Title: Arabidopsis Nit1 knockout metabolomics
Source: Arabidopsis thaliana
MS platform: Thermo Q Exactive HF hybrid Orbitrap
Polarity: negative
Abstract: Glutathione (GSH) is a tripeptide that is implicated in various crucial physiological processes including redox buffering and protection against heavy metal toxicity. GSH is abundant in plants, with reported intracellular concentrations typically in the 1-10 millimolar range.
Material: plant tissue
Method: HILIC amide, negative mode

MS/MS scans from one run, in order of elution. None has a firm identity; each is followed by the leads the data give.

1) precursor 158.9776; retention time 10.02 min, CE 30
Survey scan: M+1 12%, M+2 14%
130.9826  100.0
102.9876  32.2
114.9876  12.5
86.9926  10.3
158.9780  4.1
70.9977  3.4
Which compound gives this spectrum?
Probably not a sample metabolite as such: magnesium adduct ion, MgC3H3O6-. Confidence 0.86.

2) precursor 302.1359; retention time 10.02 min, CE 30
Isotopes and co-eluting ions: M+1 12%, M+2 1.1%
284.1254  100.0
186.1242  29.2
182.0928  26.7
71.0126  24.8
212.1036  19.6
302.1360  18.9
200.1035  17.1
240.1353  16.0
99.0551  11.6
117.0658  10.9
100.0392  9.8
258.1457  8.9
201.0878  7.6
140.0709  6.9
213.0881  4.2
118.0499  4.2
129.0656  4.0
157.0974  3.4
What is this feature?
Best ion formula, uncertain: C12H20N3O6-. Confidence 0.90.
Fragment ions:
- 302.1360 = C12H20N3O6- precursor
- 201.0878 = C8H13N2O4- loss of C4H7NO2
- 182.0928 = C8H12N3O2- loss of C4H8O4
- 140.0709 = C7H10NO2- loss of C5H10N2O4
- 129.0656 = C5H9N2O2- loss of C7H11NO4
- 118.0499 = C4H8NO3- loss of C8H12N2O3
- 117.0658 = C4H9N2O2- loss of C8H11NO4
- 100.0392 = C4H6NO2-
- 99.0551 = C4H7N2O-
- 71.0126 = C3H3O2-

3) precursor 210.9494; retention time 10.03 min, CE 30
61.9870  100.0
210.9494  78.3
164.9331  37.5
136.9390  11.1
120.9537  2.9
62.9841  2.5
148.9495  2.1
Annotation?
Likely inorganic or metal-containing ion. Confidence 0.80. The spectrum may be mixed.

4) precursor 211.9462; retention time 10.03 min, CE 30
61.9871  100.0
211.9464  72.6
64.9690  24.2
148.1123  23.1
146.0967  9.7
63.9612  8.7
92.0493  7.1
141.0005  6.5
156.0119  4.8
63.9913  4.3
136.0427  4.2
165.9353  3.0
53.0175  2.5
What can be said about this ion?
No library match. No formula scored well. The spectrum may be mixed.

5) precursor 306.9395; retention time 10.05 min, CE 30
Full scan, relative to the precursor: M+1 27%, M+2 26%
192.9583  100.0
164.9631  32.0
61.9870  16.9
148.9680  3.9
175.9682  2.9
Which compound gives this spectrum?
Likely inorganic or metal-containing ion. Confidence 0.80.

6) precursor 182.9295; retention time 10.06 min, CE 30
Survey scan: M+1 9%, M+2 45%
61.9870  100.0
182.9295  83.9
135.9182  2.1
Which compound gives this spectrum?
Likely inorganic or metal-containing ion. A better scan would help confirm this. Confidence 0.78.

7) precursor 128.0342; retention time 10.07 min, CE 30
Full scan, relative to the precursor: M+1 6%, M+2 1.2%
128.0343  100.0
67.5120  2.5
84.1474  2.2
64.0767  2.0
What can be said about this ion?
Best ion formula, uncertain: C5H6NO3-. A better scan would help confirm this.

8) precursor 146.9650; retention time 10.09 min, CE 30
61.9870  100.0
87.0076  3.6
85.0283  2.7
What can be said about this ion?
Likely inorganic or metal-containing ion. A better scan would help confirm this. Confidence 0.70.

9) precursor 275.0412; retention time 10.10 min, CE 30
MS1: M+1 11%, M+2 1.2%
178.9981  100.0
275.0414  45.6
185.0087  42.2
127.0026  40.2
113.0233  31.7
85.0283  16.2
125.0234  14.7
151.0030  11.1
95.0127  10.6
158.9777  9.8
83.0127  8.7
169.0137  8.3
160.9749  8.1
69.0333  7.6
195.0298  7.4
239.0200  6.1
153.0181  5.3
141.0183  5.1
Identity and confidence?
Best ion formula, uncertain: C10H11O9-. Confidence 0.66.
Fragment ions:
- 275.0414 = C10H11O9- precursor
- 185.0087 = C7H5O6- loss of C3H6O3
- 169.0137 = C7H5O5- loss of C3H6O4
- 158.9777 = CH3O9- loss of C9H8
- 153.0181 = C7H5O4- loss of C3H6O5
- 141.0183 = C6H5O4- loss of C4H6O5
- 127.0026 = C5H3O4- loss of C5H8O5
- 125.0234 = C6H5O3- loss of C4H6O6
- 113.0233 = C5H5O3- loss of C5H6O6
- 95.0127 = C5H3O2- loss of C5H8O7
- 85.0283 = C4H5O2- loss of C6H6O7
- 83.0127 = C4H3O2- loss of C6H8O7
- 69.0333 = C4H5O-

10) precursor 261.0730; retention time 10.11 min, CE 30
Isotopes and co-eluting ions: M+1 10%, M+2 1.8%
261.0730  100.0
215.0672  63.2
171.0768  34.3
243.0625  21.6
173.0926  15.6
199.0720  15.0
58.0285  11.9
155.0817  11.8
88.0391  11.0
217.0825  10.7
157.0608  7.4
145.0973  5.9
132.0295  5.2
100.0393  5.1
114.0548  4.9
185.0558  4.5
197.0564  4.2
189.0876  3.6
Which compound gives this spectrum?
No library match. No formula scored well. Mass differences fit CO2 to 217.0825. Small ions: 114.0548 C5H8NO2-, 100.0393 C4H6NO2-, 88.0391 C3H6NO2-, 58.0285 C2H4NO-.

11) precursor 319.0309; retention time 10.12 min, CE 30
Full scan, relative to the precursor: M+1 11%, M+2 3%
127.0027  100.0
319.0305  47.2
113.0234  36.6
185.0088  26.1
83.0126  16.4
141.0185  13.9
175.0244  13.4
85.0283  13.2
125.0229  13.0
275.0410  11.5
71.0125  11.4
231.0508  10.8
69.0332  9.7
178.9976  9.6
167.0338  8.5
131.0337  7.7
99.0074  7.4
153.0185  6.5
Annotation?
Best ion formula, uncertain: C11H11O11-. Confidence 0.78.
Fragment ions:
- 319.0305 = C11H11O11- precursor
- 185.0088 = C7H5O6- loss of C4H6O5
- 175.0244 = C6H7O6- loss of C5H4O5
- 167.0338 = C8H7O4- loss of C3H4O7
- 153.0185 = C7H5O4- loss of C4H6O7
- 141.0185 = C6H5O4- loss of C5H6O7
- 131.0337 = C5H7O4- loss of C6H4O7
- 127.0027 = C5H3O4- loss of C6H8O7
- 125.0229 = C6H5O3- loss of C5H6O8
- 113.0234 = C5H5O3-
- 99.0074 = C4H3O3-
- 85.0283 = C4H5O2-
- 83.0126 = C4H3O2-
- 71.0125 = C3H3O2-
- 69.0332 = C4H5O-

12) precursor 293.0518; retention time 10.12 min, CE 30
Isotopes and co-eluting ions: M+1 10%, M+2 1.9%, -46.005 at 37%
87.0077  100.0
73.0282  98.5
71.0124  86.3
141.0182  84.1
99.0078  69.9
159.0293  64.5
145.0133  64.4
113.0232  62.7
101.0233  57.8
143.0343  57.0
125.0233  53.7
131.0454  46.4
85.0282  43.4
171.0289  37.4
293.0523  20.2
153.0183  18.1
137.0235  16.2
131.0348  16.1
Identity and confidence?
Best ion formula, uncertain: C10H13O10-. Confidence 0.87.
Fragment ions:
- 171.0289 = C7H7O5- loss of C3H6O5
- 159.0293 = C6H7O5- loss of C4H6O5
- 153.0183 = C7H5O4- loss of C3H8O6
- 145.0133 = C5H5O5- loss of C5H8O5
- 143.0343 = C6H7O4- loss of C4H6O6
- 141.0182 = C6H5O4- loss of C4H8O6
- 137.0235 = C7H5O3- loss of C3H8O7
- 131.0348 = C5H7O4- loss of C5H6O6
- 125.0233 = C6H5O3- loss of C4H8O7
- 113.0232 = C5H5O3- loss of C5H8O7
- 101.0233 = C4H5O3- loss of C6H8O7
- 99.0078 = C4H3O3- loss of C6H10O7
- 87.0077 = C3H3O3-
- 85.0282 = C4H5O2-
- 73.0282 = C3H5O2-
- 71.0124 = C3H3O2-

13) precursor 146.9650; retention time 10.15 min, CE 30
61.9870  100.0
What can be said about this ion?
Likely inorganic or metal-containing ion. A better scan would help confirm this. Confidence 0.75.

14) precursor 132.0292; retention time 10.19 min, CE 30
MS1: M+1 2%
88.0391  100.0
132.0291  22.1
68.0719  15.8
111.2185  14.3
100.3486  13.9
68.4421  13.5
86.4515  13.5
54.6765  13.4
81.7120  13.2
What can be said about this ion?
Tentatively Aspartic acid, NC(CC(=O)O)C(=O)O (C4H7NO4, [M-H]-). A better scan would help confirm this. Confidence 0.68.
Fragment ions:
- 132.0291 = C4H6NO4- precursor
- 88.0391 = C3H6NO2- loss of CO2
Ranked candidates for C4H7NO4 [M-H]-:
- Aspartic acid, NC(CC(=O)O)C(=O)O: 68%
- something else: 32%

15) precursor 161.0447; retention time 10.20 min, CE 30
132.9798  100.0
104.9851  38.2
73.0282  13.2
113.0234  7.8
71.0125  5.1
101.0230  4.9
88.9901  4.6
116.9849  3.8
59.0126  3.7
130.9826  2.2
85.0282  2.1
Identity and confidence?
Ion C6H9O5-, likely [M-H]- of C6H10O5; structure open. Much of the strong signal is not assigned to this ion. The spectrum may be mixed.

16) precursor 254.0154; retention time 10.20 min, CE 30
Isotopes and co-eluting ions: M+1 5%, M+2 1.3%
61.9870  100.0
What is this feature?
Likely inorganic or metal-containing ion. Confidence 0.65.

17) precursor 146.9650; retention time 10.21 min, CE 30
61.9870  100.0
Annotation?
Likely inorganic or metal-containing ion. A better scan would help confirm this. Confidence 0.70.

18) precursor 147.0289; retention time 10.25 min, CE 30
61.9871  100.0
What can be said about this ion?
Composition C5H7O5-; not identified further. A better scan would help confirm this. Much of the strong signal is not assigned to this ion. The spectrum may be mixed.

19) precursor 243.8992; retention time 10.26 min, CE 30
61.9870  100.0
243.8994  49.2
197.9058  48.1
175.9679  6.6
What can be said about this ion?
Likely inorganic or metal-containing ion. A better scan would help confirm this. Confidence 0.78.

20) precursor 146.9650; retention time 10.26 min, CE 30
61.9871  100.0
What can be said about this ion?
Likely inorganic or metal-containing ion. A better scan would help confirm this. Confidence 0.74.

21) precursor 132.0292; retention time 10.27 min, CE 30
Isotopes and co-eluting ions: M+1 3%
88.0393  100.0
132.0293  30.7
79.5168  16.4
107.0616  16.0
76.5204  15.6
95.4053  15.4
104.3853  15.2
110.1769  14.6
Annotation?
Likely Aspartic acid, NC(CC(=O)O)C(=O)O (C4H7NO4, [M-H]-). Class: Carboxylic acids and derivatives. A better scan would help confirm this. Confidence 0.73.
Fragment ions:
- 132.0293 = C4H6NO4- precursor
- 88.0393 = C3H6NO2- loss of CO2
Ranked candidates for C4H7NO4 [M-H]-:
- Aspartic acid, NC(CC(=O)O)C(=O)O: 73%
- something else: 27%

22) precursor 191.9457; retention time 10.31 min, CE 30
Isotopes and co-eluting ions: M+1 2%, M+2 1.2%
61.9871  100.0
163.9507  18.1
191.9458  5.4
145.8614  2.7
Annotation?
Likely inorganic or metal-containing ion. Confidence 0.80.

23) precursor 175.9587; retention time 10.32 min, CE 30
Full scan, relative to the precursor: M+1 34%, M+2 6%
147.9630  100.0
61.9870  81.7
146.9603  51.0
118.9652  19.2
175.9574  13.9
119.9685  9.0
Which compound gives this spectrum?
Likely inorganic or metal-containing ion. Confidence 0.80.

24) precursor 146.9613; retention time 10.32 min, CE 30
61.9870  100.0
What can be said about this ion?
Likely inorganic or metal-containing ion. A better scan would help confirm this. Confidence 0.78. The spectrum may be mixed.

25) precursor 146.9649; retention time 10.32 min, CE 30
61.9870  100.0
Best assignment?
Likely inorganic or metal-containing ion. A better scan would help confirm this. Confidence 0.71.
